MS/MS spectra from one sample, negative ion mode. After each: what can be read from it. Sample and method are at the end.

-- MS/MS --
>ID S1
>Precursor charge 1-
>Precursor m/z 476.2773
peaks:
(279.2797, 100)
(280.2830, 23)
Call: Composition C23H43NO7P-; not identified further. This scan alone may not settle the call. Retention 78.6 min. Collision energy 35.

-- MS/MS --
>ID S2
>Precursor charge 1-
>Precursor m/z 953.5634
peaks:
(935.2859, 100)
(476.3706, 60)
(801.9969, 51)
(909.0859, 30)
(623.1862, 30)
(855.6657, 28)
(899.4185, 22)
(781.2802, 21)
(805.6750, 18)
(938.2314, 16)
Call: Best ion formula, uncertain: C46H87N2O14P2-. Another ion of the same compound would help confirm this. Much of the strong signal is not assigned to this ion. Retention 78.6 min. Collision energy 35.

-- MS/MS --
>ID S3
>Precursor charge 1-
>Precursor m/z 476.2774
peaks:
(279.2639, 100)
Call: Composition C23H43NO7P-; not identified further. This scan alone may not settle the call. Retention 78.7 min. Collision energy 35.

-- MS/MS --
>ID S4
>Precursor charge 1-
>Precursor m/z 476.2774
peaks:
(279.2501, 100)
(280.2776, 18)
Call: Composition C23H43NO7P-; not identified further. This scan alone may not settle the call. Retention 78.7 min. Collision energy 35.

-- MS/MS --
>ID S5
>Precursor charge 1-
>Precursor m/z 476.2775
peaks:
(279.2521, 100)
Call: Composition C23H43NO7P-; not identified further. This scan alone may not settle the call. Retention 78.7 min. Collision energy 35.

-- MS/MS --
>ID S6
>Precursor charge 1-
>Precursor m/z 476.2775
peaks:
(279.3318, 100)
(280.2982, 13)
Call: Composition C23H43NO7P-; not identified further. This scan alone may not settle the call. Much of the strong signal is not assigned to this ion. Retention 78.7 min. Collision energy 35.

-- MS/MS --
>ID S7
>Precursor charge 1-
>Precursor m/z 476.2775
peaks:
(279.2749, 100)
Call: Composition C23H43NO7P-; not identified further. This scan alone may not settle the call. Retention 78.7 min. Collision energy 35.

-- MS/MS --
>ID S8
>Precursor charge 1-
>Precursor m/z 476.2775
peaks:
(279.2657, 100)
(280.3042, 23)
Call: Composition C23H43NO7P-; not identified further. This scan alone may not settle the call. Retention 78.8 min. Collision energy 35.

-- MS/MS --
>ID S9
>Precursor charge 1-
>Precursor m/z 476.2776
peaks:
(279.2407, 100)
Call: Composition C23H43NO7P-; not identified further. This scan alone may not settle the call. Retention 78.8 min. Collision energy 35.

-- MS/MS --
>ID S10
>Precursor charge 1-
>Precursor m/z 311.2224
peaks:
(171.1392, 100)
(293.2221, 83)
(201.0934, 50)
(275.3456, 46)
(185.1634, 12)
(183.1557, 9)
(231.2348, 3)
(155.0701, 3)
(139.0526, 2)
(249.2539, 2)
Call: Composition C18H31O4-; not identified further. Much of the strong signal is not assigned to this ion. Retention 78.8 min. Collision energy 35.

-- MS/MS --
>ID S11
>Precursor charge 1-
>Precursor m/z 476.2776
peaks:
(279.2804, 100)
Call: Composition C23H43NO7P-; not identified further. This scan alone may not settle the call. Retention 78.8 min. Collision energy 35.

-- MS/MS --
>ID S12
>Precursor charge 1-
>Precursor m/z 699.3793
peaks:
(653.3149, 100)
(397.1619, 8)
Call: Best ion formula, uncertain: C32H59O16-. Another ion of the same compound would help confirm this. Much of the strong signal is not assigned to this ion. Retention 78.9 min. Collision energy 35.

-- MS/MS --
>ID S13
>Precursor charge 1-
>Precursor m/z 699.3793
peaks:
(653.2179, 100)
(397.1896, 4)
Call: Best ion formula, uncertain: C32H59O16-. Another ion of the same compound would help confirm this. Much of the strong signal is not assigned to this ion. Retention 78.9 min. Collision energy 35.

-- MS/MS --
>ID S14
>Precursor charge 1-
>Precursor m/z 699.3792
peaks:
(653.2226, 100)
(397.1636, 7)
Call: Best ion formula, uncertain: C32H59O16-. Another ion of the same compound would help confirm this. Much of the strong signal is not assigned to this ion. Retention 78.9 min. Collision energy 35.

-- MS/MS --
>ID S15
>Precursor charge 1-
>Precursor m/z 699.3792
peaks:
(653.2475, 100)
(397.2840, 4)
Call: Best ion formula, uncertain: C32H59O16-. Another ion of the same compound would help confirm this. Much of the strong signal is not assigned to this ion. Retention 78.9 min. Collision energy 35.

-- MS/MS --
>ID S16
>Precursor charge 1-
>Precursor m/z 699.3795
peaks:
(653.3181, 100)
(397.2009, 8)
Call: Best ion formula, uncertain: C32H59O16-. Another ion of the same compound would help confirm this. Much of the strong signal is not assigned to this ion. Retention 79.0 min. Collision energy 35.

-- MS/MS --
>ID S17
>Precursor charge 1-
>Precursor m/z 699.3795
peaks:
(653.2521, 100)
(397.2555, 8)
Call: Best ion formula, uncertain: C32H59O16-. Another ion of the same compound would help confirm this. Much of the strong signal is not assigned to this ion. Retention 79.0 min. Collision energy 35.

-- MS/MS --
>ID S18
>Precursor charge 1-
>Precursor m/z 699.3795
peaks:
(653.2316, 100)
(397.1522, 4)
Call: Best ion formula, uncertain: C32H59O16-. Another ion of the same compound would help confirm this. Much of the strong signal is not assigned to this ion. Retention 79.0 min. Collision energy 35.

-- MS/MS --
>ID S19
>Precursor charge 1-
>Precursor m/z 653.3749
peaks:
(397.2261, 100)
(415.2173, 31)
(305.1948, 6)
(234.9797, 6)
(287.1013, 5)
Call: Best ion formula, uncertain: C31H57O14-. This scan alone may not settle the call. Retention 79.0 min. Collision energy 35.

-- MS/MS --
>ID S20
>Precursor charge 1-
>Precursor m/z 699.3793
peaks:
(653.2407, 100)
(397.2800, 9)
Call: Best ion formula, uncertain: C32H59O16-. Another ion of the same compound would help confirm this. Much of the strong signal is not assigned to this ion. Retention 79.0 min. Collision energy 35.

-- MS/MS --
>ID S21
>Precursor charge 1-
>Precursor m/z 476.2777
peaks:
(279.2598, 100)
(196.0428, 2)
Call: Composition C23H43NO7P-; not identified further. This scan alone may not settle the call. Much of the strong signal is not assigned to this ion. Retention 79.6 min. Collision energy 35.

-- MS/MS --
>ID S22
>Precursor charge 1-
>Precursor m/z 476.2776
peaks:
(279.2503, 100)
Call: Composition C23H43NO7P-; not identified further. This scan alone may not settle the call. Retention 79.6 min. Collision energy 35.

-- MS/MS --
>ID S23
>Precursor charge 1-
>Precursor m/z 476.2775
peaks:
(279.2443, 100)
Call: Composition C23H43NO7P-; not identified further. This scan alone may not settle the call. Retention 79.7 min. Collision energy 35.

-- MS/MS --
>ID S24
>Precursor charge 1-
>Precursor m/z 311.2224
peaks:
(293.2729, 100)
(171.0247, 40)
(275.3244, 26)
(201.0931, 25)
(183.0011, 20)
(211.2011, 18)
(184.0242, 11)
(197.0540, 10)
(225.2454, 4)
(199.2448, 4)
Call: Best ion formula, uncertain: C18H31O4-. Much of the strong signal is not assigned to this ion. Retention 79.7 min. Collision energy 35.

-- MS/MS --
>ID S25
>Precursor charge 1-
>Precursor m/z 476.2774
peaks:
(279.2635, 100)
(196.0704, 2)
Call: Composition C23H43NO7P-; not identified further. This scan alone may not settle the call. Retention 79.7 min. Collision energy 35.

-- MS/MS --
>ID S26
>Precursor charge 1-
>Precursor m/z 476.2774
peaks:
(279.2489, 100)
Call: Composition C23H43NO7P-; not identified further. This scan alone may not settle the call. Much of the strong signal is not assigned to this ion. Retention 79.7 min. Collision energy 35.

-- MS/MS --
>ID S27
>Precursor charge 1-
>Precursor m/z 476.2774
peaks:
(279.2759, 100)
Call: Composition C23H43NO7P-; not identified further. This scan alone may not settle the call. Retention 79.8 min. Collision energy 35.

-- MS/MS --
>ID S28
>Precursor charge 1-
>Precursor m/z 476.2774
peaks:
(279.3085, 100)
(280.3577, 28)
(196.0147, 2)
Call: Composition C23H43NO7P-; not identified further. This scan alone may not settle the call. Retention 79.8 min. Collision energy 35.

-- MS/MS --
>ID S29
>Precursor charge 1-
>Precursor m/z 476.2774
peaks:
(279.2696, 100) = C19H35O-
Call: Ion C23H43NO7P-, likely [M-H]- of C23H44NO7P; structure open. Likely class: Glycerophospholipids. This scan alone may not settle the call. Retention 79.8 min. Collision energy 35.

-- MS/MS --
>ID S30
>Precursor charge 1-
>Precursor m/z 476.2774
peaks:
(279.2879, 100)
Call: Composition C23H43NO7P-; not identified further. This scan alone may not settle the call. Retention 79.9 min. Collision energy 35.

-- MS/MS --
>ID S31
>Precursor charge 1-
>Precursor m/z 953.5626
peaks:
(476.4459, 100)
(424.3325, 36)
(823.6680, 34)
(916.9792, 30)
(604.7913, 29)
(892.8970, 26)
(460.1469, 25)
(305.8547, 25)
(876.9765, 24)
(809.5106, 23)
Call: Best ion formula, uncertain: C46H87N2O14P2-. Another ion of the same compound would help confirm this. Much of the strong signal is not assigned to this ion. Retention 79.9 min. Collision energy 35.

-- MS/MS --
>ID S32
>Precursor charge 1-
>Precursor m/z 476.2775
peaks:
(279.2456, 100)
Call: Ion C23H43NO7P-, likely [M-H]- of C23H44NO7P; structure open. Likely class: Glycerophospholipids. This scan alone may not settle the call. Retention 79.9 min. Collision energy 35.

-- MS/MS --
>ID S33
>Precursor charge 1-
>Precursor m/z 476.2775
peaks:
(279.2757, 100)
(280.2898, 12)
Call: Composition C23H43NO7P-; not identified further. This scan alone may not settle the call. Retention 79.9 min. Collision energy 35.

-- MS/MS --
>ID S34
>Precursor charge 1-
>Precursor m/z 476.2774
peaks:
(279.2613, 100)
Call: Composition C23H43NO7P-; not identified further. This scan alone may not settle the call. Retention 80.0 min. Collision energy 35.

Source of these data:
Listed for the study as a whole: Petroselinum crispum, blank sample
MS platform: LTQ-FT (Thermo Fisher Scientific)
Sample metadata: organism: Petroselinum crispum; tissue: shoot; treatment: cultivation shelf grown
Title: LC-MS analysis of parsley
Repository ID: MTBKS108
